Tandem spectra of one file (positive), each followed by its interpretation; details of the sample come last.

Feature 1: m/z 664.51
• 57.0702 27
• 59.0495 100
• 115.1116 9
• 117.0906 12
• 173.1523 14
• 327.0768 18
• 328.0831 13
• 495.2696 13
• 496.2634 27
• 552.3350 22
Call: Fragments with one fitting formula: 117.0906 C6H13O2+, 59.0495 C3H7O+, 57.0702 C4H9+. No formula scored well. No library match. RT 200 s.

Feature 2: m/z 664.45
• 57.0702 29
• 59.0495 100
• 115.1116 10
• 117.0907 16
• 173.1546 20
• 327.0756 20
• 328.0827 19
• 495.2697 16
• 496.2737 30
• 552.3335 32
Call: Fragments with one fitting formula: 117.0907 C6H13O2+, 59.0495 C3H7O+, 57.0702 C4H9+. No formula scored well. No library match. RT 201 s.

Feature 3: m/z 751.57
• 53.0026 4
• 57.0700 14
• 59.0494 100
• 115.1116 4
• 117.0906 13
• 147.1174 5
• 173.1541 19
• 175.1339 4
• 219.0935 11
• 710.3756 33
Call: Fragments with one fitting formula: 173.1541 C10H21O2+, 59.0494 C3H7O+, 57.0700 C4H9+. No formula scored well. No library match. RT 202 s.

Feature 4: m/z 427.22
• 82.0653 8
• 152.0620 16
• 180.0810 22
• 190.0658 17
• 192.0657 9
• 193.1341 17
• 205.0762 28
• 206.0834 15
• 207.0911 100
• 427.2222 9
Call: Fragments with one fitting formula: 82.0653 C5H8N+. No formula scored well. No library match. RT 204 s.

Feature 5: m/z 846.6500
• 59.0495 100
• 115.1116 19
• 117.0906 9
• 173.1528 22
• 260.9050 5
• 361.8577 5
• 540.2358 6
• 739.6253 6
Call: Fragments with one fitting formula: 117.0906 C6H13O2+, 115.1116 C7H15O+, 59.0495 C3H7O+. No formula scored well. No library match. RT 206 s.

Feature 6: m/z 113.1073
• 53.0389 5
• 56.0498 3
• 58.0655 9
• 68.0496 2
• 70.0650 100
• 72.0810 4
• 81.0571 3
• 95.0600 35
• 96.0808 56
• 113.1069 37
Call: Fragments with one fitting formula: 96.0808 C6H10N+, 70.0650 C4H8N+, 58.0655 C3H8N+. No formula scored well. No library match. RT 207 s.

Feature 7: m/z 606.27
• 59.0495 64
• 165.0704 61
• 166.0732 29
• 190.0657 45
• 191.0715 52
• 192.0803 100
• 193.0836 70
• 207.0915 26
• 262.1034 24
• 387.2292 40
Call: Fragments with one fitting formula: 59.0495 C3H7O+. No formula scored well. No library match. RT 207 s.

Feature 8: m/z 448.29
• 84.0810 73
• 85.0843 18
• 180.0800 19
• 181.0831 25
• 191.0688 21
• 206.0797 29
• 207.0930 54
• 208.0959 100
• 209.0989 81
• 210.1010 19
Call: Fragments with one fitting formula: 84.0810 C5H10N+. No formula scored well. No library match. RT 209 s.

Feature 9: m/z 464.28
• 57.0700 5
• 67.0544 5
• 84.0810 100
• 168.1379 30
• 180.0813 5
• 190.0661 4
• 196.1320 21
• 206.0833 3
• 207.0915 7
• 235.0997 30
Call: Fragments with one fitting formula: 168.1379 C10H18NO+, 84.0810 C5H10N+, 67.0544 C5H7+. No formula scored well. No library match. RT 209 s.

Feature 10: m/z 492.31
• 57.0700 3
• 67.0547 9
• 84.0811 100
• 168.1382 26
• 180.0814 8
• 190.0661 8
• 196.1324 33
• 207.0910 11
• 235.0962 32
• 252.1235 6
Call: Fragments with one fitting formula: 168.1382 C10H18NO+, 84.0811 C5H10N+, 67.0547 C5H7+. No formula scored well. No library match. RT 212 s.

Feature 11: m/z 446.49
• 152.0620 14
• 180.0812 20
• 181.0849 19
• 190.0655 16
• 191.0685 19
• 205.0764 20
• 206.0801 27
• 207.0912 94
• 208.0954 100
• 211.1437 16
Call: No formula scored well. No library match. RT 213 s.

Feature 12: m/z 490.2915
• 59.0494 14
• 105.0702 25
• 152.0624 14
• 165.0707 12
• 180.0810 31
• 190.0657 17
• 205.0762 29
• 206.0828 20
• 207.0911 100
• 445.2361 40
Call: Fragments with one fitting formula: 105.0702 C8H9+, 59.0494 C3H7O+. No formula scored well. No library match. RT 214 s.

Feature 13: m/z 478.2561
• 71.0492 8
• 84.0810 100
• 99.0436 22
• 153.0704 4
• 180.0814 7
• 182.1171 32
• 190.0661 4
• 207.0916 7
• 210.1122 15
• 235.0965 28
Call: Fragments with one fitting formula: 99.0436 C5H7O2+, 84.0810 C5H10N+, 71.0492 C4H7O+. No formula scored well. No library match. RT 217 s.

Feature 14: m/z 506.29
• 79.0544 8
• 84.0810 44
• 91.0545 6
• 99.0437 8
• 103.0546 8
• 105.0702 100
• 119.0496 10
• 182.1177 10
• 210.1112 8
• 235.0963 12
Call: Fragments with one fitting formula: 105.0702 C8H9+, 84.0810 C5H10N+, 79.0544 C6H7+. No formula scored well. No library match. RT 218 s.

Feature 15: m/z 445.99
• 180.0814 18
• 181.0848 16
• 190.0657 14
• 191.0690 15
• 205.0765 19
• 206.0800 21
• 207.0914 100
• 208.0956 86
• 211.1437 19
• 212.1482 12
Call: No formula scored well. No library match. RT 218 s.

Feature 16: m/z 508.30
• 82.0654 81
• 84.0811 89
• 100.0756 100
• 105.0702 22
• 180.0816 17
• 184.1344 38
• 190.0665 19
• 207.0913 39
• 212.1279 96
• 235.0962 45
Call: Fragments with one fitting formula: 100.0756 C5H10NO+, 84.0811 C5H10N+, 82.0654 C5H8N+. No formula scored well. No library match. RT 223 s.

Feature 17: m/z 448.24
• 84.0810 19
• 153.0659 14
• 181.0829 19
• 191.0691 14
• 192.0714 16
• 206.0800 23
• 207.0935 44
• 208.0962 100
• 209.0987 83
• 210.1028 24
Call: Fragments with one fitting formula: 153.0659 C7H9N2O2+, 84.0810 C5H10N+. No formula scored well. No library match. RT 225 s.

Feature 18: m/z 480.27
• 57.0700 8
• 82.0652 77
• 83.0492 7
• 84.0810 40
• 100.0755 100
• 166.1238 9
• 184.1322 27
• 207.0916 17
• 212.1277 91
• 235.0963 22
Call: Fragments with one fitting formula: 100.0755 C5H10NO+, 84.0810 C5H10N+, 82.0652 C5H8N+. No formula scored well. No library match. RT 226 s.

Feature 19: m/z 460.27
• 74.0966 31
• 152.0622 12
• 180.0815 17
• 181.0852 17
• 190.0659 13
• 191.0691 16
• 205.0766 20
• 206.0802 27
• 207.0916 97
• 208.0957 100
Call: Fragments with one fitting formula: 74.0966 C4H12N+. No formula scored well. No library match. RT 228 s.

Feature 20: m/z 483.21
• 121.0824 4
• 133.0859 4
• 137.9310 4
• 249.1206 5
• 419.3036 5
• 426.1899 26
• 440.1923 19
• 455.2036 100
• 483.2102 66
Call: No formula scored well. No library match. RT 229 s.

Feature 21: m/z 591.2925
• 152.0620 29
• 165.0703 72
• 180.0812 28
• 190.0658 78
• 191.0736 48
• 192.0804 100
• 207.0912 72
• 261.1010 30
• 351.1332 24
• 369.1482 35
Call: Fragments with one fitting formula: 165.0703 C13H9+. No formula scored well. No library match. RT 243 s.

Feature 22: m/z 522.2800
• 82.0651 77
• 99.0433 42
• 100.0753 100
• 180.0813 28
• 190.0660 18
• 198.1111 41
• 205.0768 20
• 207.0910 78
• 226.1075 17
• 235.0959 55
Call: Fragments with one fitting formula: 100.0753 C5H10NO+, 82.0651 C5H8N+. No formula scored well. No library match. RT 244 s.

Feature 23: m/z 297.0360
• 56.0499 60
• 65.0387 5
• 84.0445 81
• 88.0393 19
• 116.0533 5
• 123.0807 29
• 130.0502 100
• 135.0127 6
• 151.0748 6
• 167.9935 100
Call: Fragments with one fitting formula: 88.0393 C3H6NO2+, 84.0445 C4H6NO+, 56.0499 C3H6N+. No formula scored well. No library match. RT 254 s.

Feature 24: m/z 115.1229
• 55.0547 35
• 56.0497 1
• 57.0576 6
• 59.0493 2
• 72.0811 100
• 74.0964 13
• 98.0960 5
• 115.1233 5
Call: Fragments with one fitting formula: 98.0960 C6H12N+, 74.0964 C4H12N+, 72.0811 C4H10N+. No formula scored well. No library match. RT 257 s.

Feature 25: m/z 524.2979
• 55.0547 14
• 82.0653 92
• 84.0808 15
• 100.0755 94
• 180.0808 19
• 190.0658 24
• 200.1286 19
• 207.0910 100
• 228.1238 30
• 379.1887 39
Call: Fragments with one fitting formula: 100.0755 C5H10NO+, 84.0808 C5H10N+, 82.0653 C5H8N+. No formula scored well. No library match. RT 259 s.

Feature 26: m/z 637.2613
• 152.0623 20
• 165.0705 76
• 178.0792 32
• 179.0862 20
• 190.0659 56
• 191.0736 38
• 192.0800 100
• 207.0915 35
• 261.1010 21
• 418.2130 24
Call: No formula scored well. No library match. RT 261 s.

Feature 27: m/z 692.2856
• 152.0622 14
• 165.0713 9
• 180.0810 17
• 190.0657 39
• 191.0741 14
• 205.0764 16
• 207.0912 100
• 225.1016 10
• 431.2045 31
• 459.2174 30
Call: No formula scored well. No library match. RT 262 s.

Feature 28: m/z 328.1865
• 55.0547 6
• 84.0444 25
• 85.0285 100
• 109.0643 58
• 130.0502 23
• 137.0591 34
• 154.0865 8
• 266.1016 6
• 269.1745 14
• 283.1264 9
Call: Fragments with one fitting formula: 130.0502 C5H8NO3+, 85.0285 C4H5O2+, 84.0444 C4H6NO+. No formula scored well. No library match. RT 270 s.

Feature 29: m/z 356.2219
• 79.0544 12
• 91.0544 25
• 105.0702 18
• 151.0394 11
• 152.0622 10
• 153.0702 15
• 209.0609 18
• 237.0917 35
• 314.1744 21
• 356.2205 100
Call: Fragments with one fitting formula: 153.0702 C12H9+, 105.0702 C8H9+, 91.0544 C7H7+. No formula scored well. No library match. RT 279 s.

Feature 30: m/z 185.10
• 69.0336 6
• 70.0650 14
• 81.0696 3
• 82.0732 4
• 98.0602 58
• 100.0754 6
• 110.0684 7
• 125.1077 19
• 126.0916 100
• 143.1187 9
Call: Best ion formula, uncertain: C9H14NO3+. The selected precursor is its M+1 isotope peak. RT 295 s.

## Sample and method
Organism or sample type: Homo sapiens
Mass spectrometer: Q Exactive
Run details: extract: chloroform/methanol/water (1:3:1); smoking: NonSmoker; clinical group: resistant hypertension patients; method: pHILIC, Q Exactive, positive mode MS/MS; material: urine
Study: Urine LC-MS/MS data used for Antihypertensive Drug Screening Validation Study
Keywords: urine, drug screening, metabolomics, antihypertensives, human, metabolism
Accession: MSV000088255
